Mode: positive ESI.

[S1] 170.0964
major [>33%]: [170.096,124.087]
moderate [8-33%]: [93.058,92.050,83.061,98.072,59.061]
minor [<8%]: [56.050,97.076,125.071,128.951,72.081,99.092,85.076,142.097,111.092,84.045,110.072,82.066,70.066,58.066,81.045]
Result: Composition C12H12N+; not identified further. RT 11.7 min.

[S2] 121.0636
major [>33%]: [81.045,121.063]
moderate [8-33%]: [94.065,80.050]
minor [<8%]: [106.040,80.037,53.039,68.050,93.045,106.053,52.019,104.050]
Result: Fragments with one fitting formula: 106.040 C5H4N3+, 81.045 C4H5N2+, 80.050 C5H6N+. RT 11.7 min.

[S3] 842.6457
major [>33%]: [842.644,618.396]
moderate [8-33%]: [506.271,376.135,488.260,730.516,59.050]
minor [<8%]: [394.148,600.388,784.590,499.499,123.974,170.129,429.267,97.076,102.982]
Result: Fragments with one fitting formula: 97.076 C5H9N2+, 59.050 C3H7O+. RT 11.8 min.

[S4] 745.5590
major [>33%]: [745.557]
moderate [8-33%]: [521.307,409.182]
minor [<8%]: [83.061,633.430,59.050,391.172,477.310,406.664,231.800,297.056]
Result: Fragments with one fitting formula: 83.061 C4H7N2+, 59.050 C3H7O+. RT 11.8 min.

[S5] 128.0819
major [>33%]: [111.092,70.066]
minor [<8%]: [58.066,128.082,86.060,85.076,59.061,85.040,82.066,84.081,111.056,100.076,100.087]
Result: Tentative composition C5H10N3O+. Much of the strong signal is not assigned to this ion. RT 11.8 min.

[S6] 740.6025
major [>33%]: [239.054 [C11H11O6+],149.059 [C9H9O2+],257.065 [C11H13O7+],221.044 [C11H9O5+]]
moderate [8-33%]: [193.049 [C10H9O4+],179.034 [C9H7O4+],151.038 [C8H7O3+],57.071 [C4H9+],71.086 [C5H11+],125.023 [C6H5O3+],147.044 [C9H7O2+],369.190 [C19H29O7+],121.065 [C8H9O+],177.054 [C10H9O3+],119.049 [C8H7O+],195.065 [C10H11O4+]]
minor [<8%]: [87.044 [C4H7O2+],165.055 [C9H9O3+],93.070 [C7H9+],91.055,137.060,175.039]
Result: Tentative composition C43H82NO8+. Estimated probability 0.51. RT 11.8 min.

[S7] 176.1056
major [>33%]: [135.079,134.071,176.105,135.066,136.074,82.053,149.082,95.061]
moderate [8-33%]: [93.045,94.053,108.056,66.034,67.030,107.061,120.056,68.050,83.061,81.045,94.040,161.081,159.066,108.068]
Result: Fragments with one fitting formula: 134.071 C7H8N3+, 120.056 C6H6N3+, 107.061 C6H7N2+, 68.050 C4H6N+, 66.034 C4H4N+. RT 11.8 min.

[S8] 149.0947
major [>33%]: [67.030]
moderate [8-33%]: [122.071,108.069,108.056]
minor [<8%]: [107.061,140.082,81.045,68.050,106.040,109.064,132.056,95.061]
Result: Fragments with one fitting formula: 122.071 C6H8N3+, 107.061 C6H7N2+, 81.045 C4H5N2+. RT 11.8 min.

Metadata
MS platform: Q Exactive Plus
State: CA
Method: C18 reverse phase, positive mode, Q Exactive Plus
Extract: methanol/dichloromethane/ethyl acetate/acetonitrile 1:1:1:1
Setting: city: Ladera Ranch
Material: backyard soil
Title: Universtiy of Oklahoma USA soils 2019
MassIVE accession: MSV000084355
